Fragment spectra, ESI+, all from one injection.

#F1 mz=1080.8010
87.044	7	C4H7O2+
99.081	8	C6H11O+
101.096	6	C6H13O+
115.075	24	C6H11O2+
117.091	100	C6H13O2+
175.133	35	C9H19O3+
233.175	11	C12H25O4+
ID: [M+NH4]+ of C54H110O19; best candidate, uncertain: CC(O)COC(C)COC(C)COC(C)COC(C)COC(C)COC(C)COC(C)COC(C)COC(C)COC(C)COC(C)COC(C)COC(C)COC(C)COC(C)COC(C)COC(C)CO. Likely class: Organooxygen compounds. Eluted at 5.5 min.
Possible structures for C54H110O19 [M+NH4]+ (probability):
CC(O)COC(C)COC(C)COC(C)COC(C)COC(C)COC(C)COC(C)COC(C)COC(C)COC(C)COC(C)COC(C)COC(C)COC(C)COC(C)COC(C)COC(C)CO: 0.64
other: 0.36

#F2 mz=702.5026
79.055	12	C6H7+
81.070	22	C6H9+
83.086	8	C6H11+
87.044	5	C4H7O2+
89.060	31
93.070	12	C7H9+
95.086	26	C7H11+
105.070	4	C8H9+
107.086	13	C8H11+
109.101	9	C8H13+
117.091	14	C6H13O2+
119.086	10	C9H11+
121.101	9
123.117	4	C9H15+
133.086	56
135.117	9	C10H15+
169.026	8	C4H10O5P+
573.489	100	C37H65O4+
ID: [M+NH4]+ of C38H69O8P; a weak lead is CCC=CCC=CCC=CCCCCCCCC(=O)OC(COC(=O)CCCCCCCCCCCCCCC)COP(=O)(O)OC or something close to it. Eluted at 5.7 min.
Possible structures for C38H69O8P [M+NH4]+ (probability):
CCC=CCC=CCC=CCCCCCCCC(=O)OC(COC(=O)CCCCCCCCCCCCCCC)COP(=O)(O)OC: 0.58
CCC=CCC=CCC=CCCCCCCCC(=O)OCC(COP(=O)(O)OC)OC(=O)CCCCCCCCCCCCCCC (in silico): 0.04
other: 0.38

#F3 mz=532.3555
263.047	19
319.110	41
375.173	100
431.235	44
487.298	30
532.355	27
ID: Neutral losses: C2H7N to 487.298. Candidate ion formulas, none certain: C31H51NO4P+ 0.41. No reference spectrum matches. Eluted at 5.6 min.

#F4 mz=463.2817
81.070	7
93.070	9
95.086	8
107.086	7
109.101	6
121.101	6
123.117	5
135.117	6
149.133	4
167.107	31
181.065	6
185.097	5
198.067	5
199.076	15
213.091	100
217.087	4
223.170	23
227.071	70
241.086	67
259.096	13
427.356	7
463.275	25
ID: Reads as siloxane background ion. This scan alone may not settle the call. Eluted at 5.6 min.

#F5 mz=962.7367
101.096	12	C6H13O+
115.076	4	C6H11O2+
115.112	60	C7H15O+
117.091	35	C6H13O2+
173.154	100	C10H21O2+
175.133	5	C9H19O3+
231.196	9	C13H27O3+
ID: Tentative composition C49H104NO16+. Eluted at 5.9 min.
Possible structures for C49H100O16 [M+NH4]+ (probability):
CCCCOCC(C)OCC(C)OCC(C)OCC(C)OCC(C)OCC(C)OCC(C)OCC(C)OCC(C)OCC(C)OCC(C)OCC(C)OCC(C)OCC(C)OCC(C)O (in silico): 0.13
other: 0.87

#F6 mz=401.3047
81.070	11	C6H9+
93.070	7	C7H9+
95.086	18	C7H11+
107.086	11	C8H11+
109.101	19	C8H13+
111.117	5	C8H15+
121.101	13
123.044	12	C7H7O2+
123.117	22	C9H15+
135.117	12	C10H15+
141.055	100	C7H9O3+
149.133	37	C11H17+
163.148	4	C12H19+
197.117	55	C11H17O3+
205.195	25	C15H25+
383.331	8
ID: C26H41O3+; most likely C26H40O3 as [M+H]+. No structure assigned. Likely class: Prenol lipids. Eluted at 5.9 min.

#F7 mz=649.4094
81.070	5	C6H9+
95.086	10	C7H11+
107.086	7	C8H11+
109.101	6	C8H13+
119.086	8	C9H11+
121.101	8
123.117	4	C9H15+
133.101	6	C10H13+
135.117	7	C10H15+
145.029	20	C9H5O2+
147.117	7	C11H15+
149.132	5	C11H17+
161.133	5	C12H17+
163.148	4	C12H19+
175.148	9	C13H19+
177.055	100	C10H9O3+
177.164	11	C13H21+
189.164	18	C14H21+
191.180	4	C14H23+
195.065	30	C10H11O4+
201.164	17	C15H21+
203.180	23	C15H23+
213.164	5	C16H21+
215.180	10	C16H23+
261.185	5	C17H25O2+
391.336	6	C29H43+
409.346	6	C29H45O+
437.342	17	C30H45O2+
ID: [M+H]+ of C40H56O7; a weak lead is Eucalyptolic acid, COc1cc(C=CC(=O)OC2C(O)CC3(C)C(CCC4(C)C3CC=C3C5CC(C)(C)CCC5(C(=O)O)CCC34C)C2(C)C)ccc1O or something close to it. Likely class: Prenol lipids. Eluted at 5.5 min.

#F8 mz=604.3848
81.070	12	C6H9+
85.065	59	C5H9O+
87.081	11	C5H11O+
93.070	11	C7H9+
95.086	17	C7H11+
97.065	41	C6H9O+
105.070	12	C8H9+
107.086	12	C8H11+
109.101	9	C8H13+
111.081	25	C7H11O+
119.086	9	C9H11+
121.101	10
129.091	100	C7H13O2+
131.086	7	C10H11+
133.101	11	C10H13+
135.117	7	C10H15+
145.101	15	C11H13+
147.117	19	C11H15+
159.117	16	C12H15+
169.050	14	C8H9O4+
173.133	8	C13H17+
199.148	7	C15H19+
255.211	16	C19H27+
257.117	10	C16H17O3+
259.133	23	C16H19O3+
261.113	9	C15H17O4+
405.243	12
441.264	9	C27H37O5+
ID: [M+NH4]+ of C34H50O8; best candidate, uncertain: Tetronomycin, C=C1OC(=O)C(C(=O)C(C)C2C(C)CCCC2C=C(CO)C2OC(C=CCC3CCC(C(C)OC)O3)CCC2C)=C1O. Eluted at 5.6 min.
Possible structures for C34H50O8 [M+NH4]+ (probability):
Tetronomycin, C=C1OC(=O)C(C(=O)C(C)C2C(C)CCCC2C=C(CO)C2OC(C=CCC3CCC(C(C)OC)O3)CCC2C)=C1O: 0.65
other: 0.35

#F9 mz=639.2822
465.228	29
477.265	4
479.246	5
480.252	9
503.245	23
521.254	16
537.251	4	C32H33N4O4+
565.245	100	C33H33N4O5+ loss of C3H6O2
580.268	19
607.256	12	C35H35N4O6+ loss of CH4O
639.282	90	precursor
ID: Tentative composition C36H39N4O7+. Eluted at 5.8 min.

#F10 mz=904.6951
101.096	11	C6H13O+
115.112	72	C7H15O+
117.091	44	C6H13O2+
173.154	100	C10H21O2+
175.133	9	C9H19O3+
231.197	9	C13H27O3+
447.346	5	C28H47O4+
ID: Tentative composition C46H98NO15+. Likely class: Organooxygen compounds. Eluted at 5.8 min.
Possible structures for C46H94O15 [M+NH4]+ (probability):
CCCCOCC(C)OCC(C)OCC(C)OCC(C)OCC(C)OCC(C)OCC(C)OCC(C)OCC(C)OCC(C)OCC(C)OCC(C)OCC(C)OCC(C)O: 0.43
CCCCOC(C)COC(C)COC(C)COC(C)COC(C)COC(C)COC(C)COC(C)COC(C)COC(C)COC(C)COC(C)COC(C)COC(C)CO: 0.09
other: 0.48

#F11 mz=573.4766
79.054	17	C6H7+
81.070	52	C6H9+
83.086	36	C6H11+
93.070	30	C7H9+
95.086	64	C7H11+
97.101	47	C7H13+
105.070	13	C8H9+
107.086	31	C8H11+
109.101	38	C8H13+
111.117	28	C8H15+
119.086	20	C9H11+
121.101	52
123.117	19	C9H15+
133.101	29	C10H13+
135.117	46	C10H15+
137.133	15	C10H17+
147.117	29	C11H15+
151.112	12	C10H15O+
153.128	17	C10H17O+
161.133	30	C12H17+
165.128	15	C11H17O+
175.149	14	C13H19+
179.143	13	C12H19O+
217.196	84	C16H25+
235.206	100	C16H27O+
253.217	71	C16H29O2+
271.227	15	C16H31O3+
285.242	45	C17H33O3+
ID: C33H65O7+; most likely C33H64O7 as [M+H]+. No structure assigned. Eluted at 5.5 min.

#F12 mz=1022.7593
87.044	6	C4H7O2+
97.065	4	C6H9O+
99.081	6	C6H11O+
101.096	6	C6H13O+
115.076	20	C6H11O2+
117.091	100	C6H13O2+
175.133	33	C9H19O3+
233.175	9	C12H25O4+
447.349	5	C28H47O4+
ID: [M+NH4]+ of C51H104O18; best candidate, uncertain: CC(O)COC(C)COC(C)COC(C)COC(C)COC(C)COC(C)COC(C)COC(C)COC(C)COC(C)COC(C)COC(C)COC(C)COC(C)COC(C)COC(C)CO. Eluted at 5.4 min.
Possible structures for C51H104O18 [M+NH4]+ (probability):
CC(O)COC(C)COC(C)COC(C)COC(C)COC(C)COC(C)COC(C)COC(C)COC(C)COC(C)COC(C)COC(C)COC(C)COC(C)COC(C)COC(C)CO: 0.61
other: 0.39

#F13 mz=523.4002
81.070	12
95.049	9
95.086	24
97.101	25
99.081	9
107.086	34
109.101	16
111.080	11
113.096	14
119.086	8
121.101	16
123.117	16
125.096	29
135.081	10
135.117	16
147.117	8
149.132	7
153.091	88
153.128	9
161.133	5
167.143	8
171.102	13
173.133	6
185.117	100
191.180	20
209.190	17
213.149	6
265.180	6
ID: Candidate ion formulas, none certain: C31H55O6+ 0.89. If right, neutral C31H54O6, [M+H]+. Under C31H55O6+: assigned ions: 265.180 C16H25O3+, 213.149 C12H21O3+, 209.190 C14H25O+, 191.180 C14H23+, 185.117 C10H17O3+, 173.133 C13H17+, 171.102 C9H15O3+, 167.143 C11H19O+, 161.133 C12H17+, 153.128 C10H17O+, 153.091 C9H13O2+, 149.132 C11H17+, 147.117 C11H15+, 135.117 C10H15+, 135.081 C9H11O+, 125.096 C8H13O+, 123.117 C9H15+, 119.086 C9H11+, 113.096 C7H13O+, 111.080 C7H11O+, 109.101 C8H13+, 107.086 C8H11+, 99.081 C6H11O+, 97.101 C7H13+, 95.086 C7H11+, 95.049 C6H7O+, 81.070 C6H9+. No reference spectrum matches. Eluted at 5.8 min.

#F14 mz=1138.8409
87.044	8	C4H7O2+
97.065	6	C6H9O+
99.081	9	C6H11O+
115.076	29	C6H11O2+
117.091	100	C6H13O2+
175.133	35	C9H19O3+
233.175	13	C12H25O4+
ID: [M+NH4]+ of C57H116O20; best candidate, uncertain: CC(O)COC(C)COC(C)COC(C)COC(C)COC(C)COC(C)COC(C)COC(C)COC(C)COC(C)COC(C)COC(C)COC(C)COC(C)COC(C)COC(C)COC(C)COC(C)CO. Eluted at 5.6 min.
Possible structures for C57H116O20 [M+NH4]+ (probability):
CC(O)COC(C)COC(C)COC(C)COC(C)COC(C)COC(C)COC(C)COC(C)COC(C)COC(C)COC(C)COC(C)COC(C)COC(C)COC(C)COC(C)COC(C)COC(C)CO: 0.62
other: 0.38

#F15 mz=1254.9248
81.070	5	C6H9+
87.044	7	C4H7O2+
97.065	5	C6H9O+
99.081	7	C6H11O+
115.076	22	C6H11O2+
117.091	100	C6H13O2+
175.133	33	C9H19O3+
233.175	8	C12H25O4+
709.388	4
ID: [M+NH4]+ of C63H128O22, probably CC(O)COC(C)COC(C)COC(C)COC(C)COC(C)COC(C)COC(C)COC(C)COC(C)COC(C)COC(C)COC(C)COC(C)COC(C)COC(C)COC(C)COC(C)COC(C)COC(C)COC(C)CO. Eluted at 5.8 min.
Possible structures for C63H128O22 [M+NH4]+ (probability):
CC(O)COC(C)COC(C)COC(C)COC(C)COC(C)COC(C)COC(C)COC(C)COC(C)COC(C)COC(C)COC(C)COC(C)COC(C)COC(C)COC(C)COC(C)COC(C)COC(C)COC(C)CO: 0.77
other: 0.23

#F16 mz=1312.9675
99.081	13	C6H11O+
101.096	5	C6H13O+
115.076	19	C6H11O2+
117.091	100	C6H13O2+
157.123	4	C9H17O2+
175.133	37	C9H19O3+
233.175	6	C12H25O4+
ID: [M+NH4]+ of C66H134O23; best candidate, uncertain: CC(O)COC(C)COC(C)COC(C)COC(C)COC(C)COC(C)COC(C)COC(C)COC(C)COC(C)COC(C)COC(C)COC(C)COC(C)COC(C)COC(C)COC(C)COC(C)COC(C)COC(C)COC(C)CO. Eluted at 5.8 min.
Possible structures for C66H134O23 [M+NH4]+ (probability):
CC(O)COC(C)COC(C)COC(C)COC(C)COC(C)COC(C)COC(C)COC(C)COC(C)COC(C)COC(C)COC(C)COC(C)COC(C)COC(C)COC(C)COC(C)COC(C)COC(C)COC(C)COC(C)CO: 0.62
other: 0.38

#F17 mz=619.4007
81.070	7	C6H9+
95.086	18	C7H11+
107.086	12	C8H11+
109.101	9	C8H13+
119.049	8	C8H7O+
119.086	16	C9H11+
121.101	15
123.117	10	C9H15+
133.101	13	C10H13+
135.117	12	C10H15+
147.044	100	C9H7O2+
147.117	13	C11H15+
149.133	10	C11H17+
159.117	8	C12H15+
161.133	10	C12H17+
163.148	8	C12H19+
165.055	36	C9H9O3+
175.148	16	C13H19+
177.164	17	C13H21+
189.164	28	C14H21+
191.180	9	C14H23+
201.164	26	C15H21+
203.180	41	C15H23+
215.180	20	C16H23+
261.185	13	C17H25O2+
391.336	11	C29H43+
409.347	10	C29H45O+
437.342	30	C30H45O2+
ID: [M+H]+ of C39H54O6; a weak lead is 3-O-cis-Coumaroylmaslinic acid, CC1(C)CCC2(C(=O)O)CCC3(C)C(=CCC4C5(C)CC(O)C(OC(=O)C=Cc6ccc(O)cc6)C(C)(C)C5CCC43C)C2C1 or something close to it. Likely class: Prenol lipids. Eluted at 5.5 min.
Possible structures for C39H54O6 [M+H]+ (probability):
3-O-cis-Coumaroylmaslinic acid, CC1(C)CCC2(C(=O)O)CCC3(C)C(=CCC4C5(C)CC(O)C(OC(=O)C=Cc6ccc(O)cc6)C(C)(C)C5CCC43C)C2C1: 0.17
CC1CCC2(C(=O)O)CCC3(C)C(=CCC4C5(C)CC(O)C(OC(=O)C=Cc6ccc(O)cc6)C(C)(C)C5CCC43C)C2C1C: 0.09
other: 0.74

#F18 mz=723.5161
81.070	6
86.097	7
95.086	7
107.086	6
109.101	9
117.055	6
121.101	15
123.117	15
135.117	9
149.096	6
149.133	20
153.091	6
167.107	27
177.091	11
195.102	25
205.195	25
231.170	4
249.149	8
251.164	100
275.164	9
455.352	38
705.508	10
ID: Candidate ion formulas, none certain: C38H76O10P+ 0.72; C40H71N2O9+ 0.18. If right, neutral C38H75O10P, [M+H]+. Under C38H76O10P+: assigned ions: 705.508 C38H74O9P+, 455.352 C23H52O6P+, 275.164 C17H23O3+, 251.164 C15H23O3+, 249.149 C15H21O3+, 205.195 C15H25+, 195.102 C11H15O3+, 177.091 C11H13O2+, 167.107 C10H15O2+, 153.091 C9H13O2+, 149.133 C11H17+, 149.096 C10H13O+, 135.117 C10H15+, 123.117 C9H15+, 117.055 C5H9O3+, 109.101 C8H13+, 107.086 C8H11+, 95.086 C7H11+, 81.070 C6H9+. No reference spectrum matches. Eluted at 5.8 min.

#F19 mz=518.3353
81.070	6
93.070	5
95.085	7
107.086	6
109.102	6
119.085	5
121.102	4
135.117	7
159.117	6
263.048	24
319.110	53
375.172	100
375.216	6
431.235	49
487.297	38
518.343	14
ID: Small ions: 159.117 C12H15+, 135.117 C10H15+, 109.102 C8H13+, 107.086 C8H11+, 95.085 C7H11+, 93.070 C7H9+, 81.070 C6H9+. No confident formula. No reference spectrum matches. Eluted at 5.6 min.

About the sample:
The study covers: Pseudomonas, Bacillus, Melon
MS platform: Q Exactive
Material: soil
Treatment: Pseudomonas 1606
Project: bacterized plants
Keywords: Bacterized plants
MassIVE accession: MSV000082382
